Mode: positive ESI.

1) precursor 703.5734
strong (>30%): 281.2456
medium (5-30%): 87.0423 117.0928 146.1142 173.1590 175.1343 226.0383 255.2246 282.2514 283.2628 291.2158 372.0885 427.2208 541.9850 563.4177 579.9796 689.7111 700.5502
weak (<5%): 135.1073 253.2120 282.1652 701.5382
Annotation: Best ion formula, uncertain: C39H80N2O6P+. (p = 0.69). Observed at 568 s.
Annotated peaks: m/z 563.4177 C29H60N2O6P+ | m/z 283.2628 C18H35O2+ | m/z 281.2456 C18H33O2+

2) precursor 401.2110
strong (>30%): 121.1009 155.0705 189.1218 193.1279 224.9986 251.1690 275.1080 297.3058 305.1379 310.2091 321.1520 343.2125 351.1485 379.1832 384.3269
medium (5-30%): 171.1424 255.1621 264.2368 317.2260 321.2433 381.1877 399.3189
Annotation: Losses from the precursor: HPO3 to 321.2433. Low-mass fragments fit 121.1009 C9H13+. Observed at 297 s.

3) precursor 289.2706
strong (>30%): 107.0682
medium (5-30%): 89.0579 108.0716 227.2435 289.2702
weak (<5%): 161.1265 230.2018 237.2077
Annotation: Best ion formula, uncertain: C17H37O3+. A better scan would help confirm this. Some main peaks are unassigned, so the spectrum may be mixed. Observed at 426 s.

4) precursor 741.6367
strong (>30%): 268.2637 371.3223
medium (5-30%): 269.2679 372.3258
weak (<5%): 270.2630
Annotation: Best ion formula, uncertain: C42H85N4O6+. (p = 0.81). Observed at 314 s.
Chance of each structure for C21H42N2O3 [2M+H]+: 30% Myristamidopropyl betaine, CCCCCCCCCCCCCC(=O)NCCC[N+](C)(C)CC(=O)[O-] | 70% not listed
Annotated peaks: m/z 268.2637 C17H34NO+

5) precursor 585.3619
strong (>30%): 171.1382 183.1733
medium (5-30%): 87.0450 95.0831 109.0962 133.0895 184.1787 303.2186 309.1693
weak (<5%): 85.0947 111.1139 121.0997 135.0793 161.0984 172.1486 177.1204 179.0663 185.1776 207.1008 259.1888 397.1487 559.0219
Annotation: Best ion formula, uncertain: C31H53O10+. (p = 0.60). Observed at 301 s.
Annotated peaks: m/z 309.1693 C17H25O5+ | m/z 303.2186 C16H31O5+ | m/z 183.1733 C12H23O+ | m/z 171.1382 C10H19O2+ | m/z 135.0793 C9H11O+ | m/z 87.0450 C4H7O2+

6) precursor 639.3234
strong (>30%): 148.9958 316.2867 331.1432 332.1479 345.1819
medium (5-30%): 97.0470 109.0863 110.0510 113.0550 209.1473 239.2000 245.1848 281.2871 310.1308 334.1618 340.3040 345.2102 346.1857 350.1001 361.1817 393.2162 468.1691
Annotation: Best ion formula, uncertain: C28H56NaO10S2+. A better scan would help confirm this. (p = 0.85). Observed at 303 s.
Chance of each structure for C14H28O5S [2M+Na]+: 6% 2-dodecanoyloxyethanesulfonic acid, CCCCCCCCCCCC(=O)OCCS(=O)(=O)O | 4% 2-hydroxyethylsulfonyl dodecanoate, CCCCCCCCCCCC(=O)OS(=O)(=O)CCO | 90% not listed
Annotated peaks: m/z 345.2102 C18H33O4S+ | m/z 239.2000 C15H27O2+

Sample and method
Species: Homo sapiens
Acquired on: maXis
Study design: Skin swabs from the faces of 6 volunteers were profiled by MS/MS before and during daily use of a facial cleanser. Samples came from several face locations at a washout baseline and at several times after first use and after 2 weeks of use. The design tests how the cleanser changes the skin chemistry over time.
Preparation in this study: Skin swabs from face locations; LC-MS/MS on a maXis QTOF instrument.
Time: day 1, 0 hours after first use
Material: facial skin swab
Treatment: Colgate facial cleanser
Project: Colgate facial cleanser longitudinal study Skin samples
Keywords: Facial cleanser, skin, temporal
Repository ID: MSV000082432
